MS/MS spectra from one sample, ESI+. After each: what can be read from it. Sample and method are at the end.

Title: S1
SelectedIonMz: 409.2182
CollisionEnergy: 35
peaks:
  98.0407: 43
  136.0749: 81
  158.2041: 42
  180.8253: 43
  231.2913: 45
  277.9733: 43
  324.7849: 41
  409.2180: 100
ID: The ion is C18H29N6O5+. A better scan would help confirm this. Much of the strong signal is not assigned to this ion. Elutes at 11.3 min.

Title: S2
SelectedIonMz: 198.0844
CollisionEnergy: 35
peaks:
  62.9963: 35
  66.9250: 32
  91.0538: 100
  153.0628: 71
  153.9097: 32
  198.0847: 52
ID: Tentative composition C6H13N3NaO3+. A better scan would help confirm this. Much of the strong signal is not assigned to this ion. Elutes at 11.0 min.

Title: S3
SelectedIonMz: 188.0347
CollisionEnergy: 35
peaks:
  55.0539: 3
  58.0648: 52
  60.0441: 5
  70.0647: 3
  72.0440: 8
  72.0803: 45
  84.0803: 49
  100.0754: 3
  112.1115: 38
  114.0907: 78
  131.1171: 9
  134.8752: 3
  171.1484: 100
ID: The ion is C5H11NNaO3S+. Another ion of the same compound would help confirm this. The spectrum may be mixed. Elutes at 10.8 min.

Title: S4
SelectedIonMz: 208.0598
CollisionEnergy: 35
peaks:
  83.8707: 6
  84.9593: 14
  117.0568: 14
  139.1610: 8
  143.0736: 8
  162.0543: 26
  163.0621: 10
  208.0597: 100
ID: Tentative composition C10H10NO4+. Elutes at 10.8 min.
Fragment ions: 208.0597 C10H10NO4+ (precursor); 163.0621 C9H9NO2+•; 162.0543 C9H8NO2+; 117.0568 C8H7N+•
Ranked candidates for C10H9NO4 [M+H]+: 0.17 6,8-dihydroxy-3,4-dihydroisoquinoline-3-carboxylic acid, O=C(O)C1Cc2cc(O)cc(O)c2C=N1; 0.06 2-(5,6-dihydroxy-1H-indol-4-yl)acetic acid, O=C(O)Cc1c(O)c(O)cc2[nH]ccc12; 0.03 JS-1, O=C(O)C1Cc2cc(O)c(O)cc2C=N1; 0.74 none of these

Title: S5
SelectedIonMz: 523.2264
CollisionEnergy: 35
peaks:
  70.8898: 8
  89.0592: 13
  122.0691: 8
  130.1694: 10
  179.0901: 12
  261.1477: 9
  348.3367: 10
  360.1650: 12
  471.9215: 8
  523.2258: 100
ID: [M+Na]+ of C24H32N6O6; a weak lead is Arg-Tyr-Tyr, NC(N)=NCCCC(N)C(=O)NC(Cc1ccc(O)cc1)C(=O)NC(Cc1ccc(O)cc1)C(=O)O or something close to it. Another ion of the same compound would help confirm this. Elutes at 10.6 min.
Fragment ions: 523.2258 C24H32N6NaO6+ (precursor); 360.1650 C17H22N5O4+; 261.1477 C16H21O3+; 122.0691 C4H9N3Na+

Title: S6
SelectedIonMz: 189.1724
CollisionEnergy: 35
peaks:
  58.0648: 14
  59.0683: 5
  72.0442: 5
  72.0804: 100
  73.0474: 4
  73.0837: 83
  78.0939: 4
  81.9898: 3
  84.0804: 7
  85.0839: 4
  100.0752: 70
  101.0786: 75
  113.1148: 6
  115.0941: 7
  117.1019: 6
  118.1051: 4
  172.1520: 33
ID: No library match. Formula: undetermined. The spectrum may be mixed. Elutes at 10.8 min.

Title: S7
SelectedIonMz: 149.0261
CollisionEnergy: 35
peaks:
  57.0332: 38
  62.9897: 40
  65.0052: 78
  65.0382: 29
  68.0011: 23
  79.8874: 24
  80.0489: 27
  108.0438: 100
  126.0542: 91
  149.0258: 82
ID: Tentative composition C5H9O3S+. Another ion of the same compound would help confirm this. Elutes at 10.7 min.

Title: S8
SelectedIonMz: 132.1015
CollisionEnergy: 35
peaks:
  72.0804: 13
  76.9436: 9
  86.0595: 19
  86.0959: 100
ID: Ion C6H14NO2+, likely [M+H]+ of C6H13NO2; structure open. Likely class: Carboxylic acids and derivatives. Elutes at 11.0 min.
Fragment ions: 86.0959 C5H12N+; 86.0595 C4H8NO+; 72.0804 C4H10N+
Ranked candidates for C6H13NO2 [M+H]+: 0.11 Leucine, CC(C)CC(N)C(=O)O; 0.03 Isoleucine, CCC(C)C(N)C(=O)O; 0.86 none of these

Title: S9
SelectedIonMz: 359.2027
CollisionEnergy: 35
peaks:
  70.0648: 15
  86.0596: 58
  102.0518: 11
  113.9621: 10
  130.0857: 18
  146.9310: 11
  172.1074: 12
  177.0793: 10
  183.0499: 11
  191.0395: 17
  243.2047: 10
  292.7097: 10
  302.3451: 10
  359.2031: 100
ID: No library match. Formula: undetermined. Elutes at 10.7 min.

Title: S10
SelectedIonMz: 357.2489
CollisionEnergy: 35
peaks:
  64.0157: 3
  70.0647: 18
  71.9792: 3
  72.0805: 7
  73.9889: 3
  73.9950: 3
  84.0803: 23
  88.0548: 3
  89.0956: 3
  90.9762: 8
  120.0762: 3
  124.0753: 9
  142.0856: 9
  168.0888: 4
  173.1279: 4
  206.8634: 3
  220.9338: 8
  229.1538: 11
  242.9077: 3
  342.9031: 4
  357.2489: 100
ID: Tentative composition C17H33N4O4+. This spectrum alone may not be enough to confirm it. Elutes at 11.0 min.
Fragment ions: 357.2489 C17H33N4O4+ (precursor); 229.1538 C11H21N2O3+; 173.1279 C8H17N2O2+; 168.0888 C8H12N2O2+•; 142.0856 C7H12NO2+; 124.0753 C7H10NO+; 120.0762 C3H10N3O2+; 89.0956 C5H13O+; 84.0803 C5H10N+; 72.0805 C4H10N+; 70.0647 C4H8N+

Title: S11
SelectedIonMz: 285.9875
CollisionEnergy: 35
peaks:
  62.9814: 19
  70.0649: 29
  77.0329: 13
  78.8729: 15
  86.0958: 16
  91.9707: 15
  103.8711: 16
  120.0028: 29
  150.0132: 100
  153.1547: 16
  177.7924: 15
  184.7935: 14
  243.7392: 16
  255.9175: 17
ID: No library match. Formula: undetermined. The spectrum may be mixed. Elutes at 10.8 min.

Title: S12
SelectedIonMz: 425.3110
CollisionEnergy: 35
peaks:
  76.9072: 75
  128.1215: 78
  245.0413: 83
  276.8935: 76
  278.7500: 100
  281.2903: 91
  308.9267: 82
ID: Tentative composition C21H45O8+. A better scan would help confirm this. Much of the strong signal is not assigned to this ion. Elutes at 11.0 min.

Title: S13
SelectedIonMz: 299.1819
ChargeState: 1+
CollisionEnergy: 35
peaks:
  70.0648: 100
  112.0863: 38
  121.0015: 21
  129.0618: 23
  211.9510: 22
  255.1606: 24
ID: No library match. Formula: undetermined. Elutes at 11.1 min.

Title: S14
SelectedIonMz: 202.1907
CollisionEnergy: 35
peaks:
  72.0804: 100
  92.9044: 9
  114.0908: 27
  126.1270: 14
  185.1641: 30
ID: Likely N-[4-(4-aminobutylamino)butyl]acetamide, CC(=O)NCCCCNCCCCN (C10H23N3O, [M+H]+). Likely class: Carboximidic acids and derivatives. The spectrum may be mixed. Elutes at 10.8 min.
Fragment ions: 185.1641 C10H21N2O+; 126.1270 C8H16N+; 114.0908 C6H12NO+; 72.0804 C4H10N+
Ranked candidates for C10H23N3O [M+H]+: 0.76 N-[4-(4-aminobutylamino)butyl]acetamide, CC(=O)NCCCCNCCCCN; 0.24 none of these

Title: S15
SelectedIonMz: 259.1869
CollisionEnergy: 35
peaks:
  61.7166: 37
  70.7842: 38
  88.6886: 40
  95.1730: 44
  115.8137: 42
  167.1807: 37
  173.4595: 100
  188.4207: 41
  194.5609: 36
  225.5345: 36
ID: The ion is C10H23N6O2+. A better scan would help confirm this. Much of the strong signal is not assigned to this ion. Elutes at 11.3 min.

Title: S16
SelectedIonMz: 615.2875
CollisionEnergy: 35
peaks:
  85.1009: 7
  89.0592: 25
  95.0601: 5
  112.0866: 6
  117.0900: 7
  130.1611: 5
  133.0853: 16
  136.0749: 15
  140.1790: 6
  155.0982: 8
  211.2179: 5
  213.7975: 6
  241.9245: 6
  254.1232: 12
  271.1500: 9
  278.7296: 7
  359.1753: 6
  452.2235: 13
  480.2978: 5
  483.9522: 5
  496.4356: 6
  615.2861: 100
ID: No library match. Formula: undetermined. The spectrum may be mixed. Elutes at 11.1 min.

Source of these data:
Organism: Homo sapiens
Instrument: Obitrap ID-X Tribrid
Time: 2-10 days (fresh, pre-placement)
Clinical group: deceased body donor
Method: HILIC, positive ESI, metabolomics
Decomposition stage: Fresh
Material: tibial bone
Project: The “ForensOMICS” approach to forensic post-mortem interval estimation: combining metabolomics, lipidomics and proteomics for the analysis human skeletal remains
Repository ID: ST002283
